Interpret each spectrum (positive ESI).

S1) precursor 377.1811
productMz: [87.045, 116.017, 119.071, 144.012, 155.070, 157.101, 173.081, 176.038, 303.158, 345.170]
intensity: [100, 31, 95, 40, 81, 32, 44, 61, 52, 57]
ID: Likely formula C17H28O9 ([M+H]+, ion C17H29O9+). Confidence 0.84. Elutes at 463 s.
Peaks: 173.081 C8H13O4+; 157.101 C12H13+; 155.070 C8H11O3+; 119.071 C5H11O3+; 87.045 C4H7O2+
Chance of each structure for C17H28O9 [M+H]+: COC(=O)CC(C)OC(=O)CC(C)OC(=O)CC(C)OC(=O)CC(C)O (in silico), p=0.06; COC(C)CC(=O)OC(C)CC(=O)OC(C)CC(=O)OC(C)CC(=O)O (in silico), p=0.04; not listed, p=0.90

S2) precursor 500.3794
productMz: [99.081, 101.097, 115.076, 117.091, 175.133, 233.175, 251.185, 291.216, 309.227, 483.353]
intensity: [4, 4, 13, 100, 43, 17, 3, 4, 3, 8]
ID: [M+NH4]+ of C24H50O9, probably PPG (8), CC(O)COC(C)COC(C)COC(C)COC(C)COC(C)COC(C)COC(C)CO. Likely class: Organooxygen compounds. Confidence 0.77. Elutes at 466 s.
Peaks: 483.353 C24H51O9+ (NH3 lost); 233.175 C12H25O4+; 175.133 C9H19O3+; 117.091 C6H13O2+; 115.076 C6H11O2+; 99.081 C6H11O+
Chance of each structure for C24H50O9 [M+NH4]+: PPG (8), CC(O)COC(C)COC(C)COC(C)COC(C)COC(C)COC(C)COC(C)CO, p=0.77; OCCCOCCCOCCCOCCCOCCCOCCCOCCCOCCCO, p=0.05; CC(O)COC(C)COC(C)COC(C)COCC(C)OCC(C)OCC(C)OCC(C)O, p=0.04; not listed, p=0.14

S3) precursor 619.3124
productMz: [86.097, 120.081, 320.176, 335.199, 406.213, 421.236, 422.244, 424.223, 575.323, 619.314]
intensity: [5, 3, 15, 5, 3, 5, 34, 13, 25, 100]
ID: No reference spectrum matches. Formula: undetermined. Precursor loses CO2 to 575.323. Low-mass fragments fit 86.097 C5H12N+. Elutes at 470 s.

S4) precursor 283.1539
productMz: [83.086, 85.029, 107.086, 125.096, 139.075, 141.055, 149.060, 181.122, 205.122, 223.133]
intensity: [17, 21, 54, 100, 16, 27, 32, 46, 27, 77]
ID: Likely formula C15H22O5 ([M+H]+, ion C15H23O5+). Confidence 0.89. Elutes at 473 s.
Peaks: 223.133 C13H19O3+ (C2H4O2 lost); 205.122 C13H17O2+ (C2H6O3 lost); 181.122 C11H17O2+; 149.060 C9H9O2+; 141.055 C7H9O3+; 139.075 C8H11O2+; 125.096 C8H13O+; 107.086 C8H11+; 85.029 C4H5O2+; 83.086 C6H11+

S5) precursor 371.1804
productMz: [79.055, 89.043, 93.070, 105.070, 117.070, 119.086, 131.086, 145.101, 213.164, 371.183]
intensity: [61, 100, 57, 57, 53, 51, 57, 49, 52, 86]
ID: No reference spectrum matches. Formula: undetermined. Low-mass fragments fit 145.101 C11H13+, 131.086 C10H11+, 119.086 C9H11+, 117.070 C9H9+, 105.070 C8H9+, 93.070 C7H9+. Elutes at 475 s.

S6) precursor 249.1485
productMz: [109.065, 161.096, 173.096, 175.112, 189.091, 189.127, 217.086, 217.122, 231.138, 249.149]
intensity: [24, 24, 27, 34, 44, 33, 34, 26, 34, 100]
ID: Likely formula C15H20O3 ([M+H]+, ion C15H21O3+). Confidence 0.82. Elutes at 476 s.
Peaks: 249.149 C15H21O3+ (precursor); 231.138 C15H19O2+ (H2O lost); 217.122 C14H17O2+ (CH4O lost); 189.127 C13H17O+ (C2H4O2 lost); 189.091 C12H13O2+ (C3H8O lost); 175.112 C12H15O+ (C3H6O2 lost); 173.096 C12H13O+ (C3H8O2 lost); 161.096 C11H13O+ (C4H8O2 lost); 109.065 C7H9O+

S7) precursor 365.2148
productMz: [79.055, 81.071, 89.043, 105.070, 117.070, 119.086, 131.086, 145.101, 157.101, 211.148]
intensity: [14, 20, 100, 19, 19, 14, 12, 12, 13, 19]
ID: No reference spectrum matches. Tentative formulas, best first: C21H33O3S+ (100% of fragment height). Assuming C21H33O3S+: fragments: 211.148 C16H19+, 157.101 C12H13+, 145.101 C11H13+, 131.086 C10H11+, 119.086 C9H11+, 117.070 C9H9+, 105.070 C8H9+, 89.043 C4H9S+, 81.071 C6H9+, 79.055 C6H7+. Elutes at 476 s.

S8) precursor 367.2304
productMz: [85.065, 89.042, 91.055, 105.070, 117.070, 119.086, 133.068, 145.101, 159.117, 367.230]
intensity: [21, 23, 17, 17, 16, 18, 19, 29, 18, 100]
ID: Tentative composition C21H35O3S+. Confidence 0.64. Elutes at 479 s.
Peaks: 367.230 C21H35O3S+ (precursor); 159.117 C12H15+; 145.101 C11H13+; 133.068 C6H13OS+; 119.086 C9H11+; 117.070 C9H9+; 105.070 C8H9+; 91.055 C7H7+; 89.042 C4H9S+; 85.065 C5H9O+
Chance of each structure for C21H34O3S [M+H]+: CCCCCC(O)C=CC1CC2CC(S2)C1CC=CCCCC(=O)O, p=0.14; not listed, p=0.86

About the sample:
Source given for the study: Lingulodinium
Mass spectrometer: Q Exactive
Study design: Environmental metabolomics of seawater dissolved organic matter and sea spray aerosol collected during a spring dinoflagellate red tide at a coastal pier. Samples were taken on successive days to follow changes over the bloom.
Run details: setting: coastal pier, red tide bloom; method: positive mode; material: seawater dissolved organic matter (PPL extracted)
Project: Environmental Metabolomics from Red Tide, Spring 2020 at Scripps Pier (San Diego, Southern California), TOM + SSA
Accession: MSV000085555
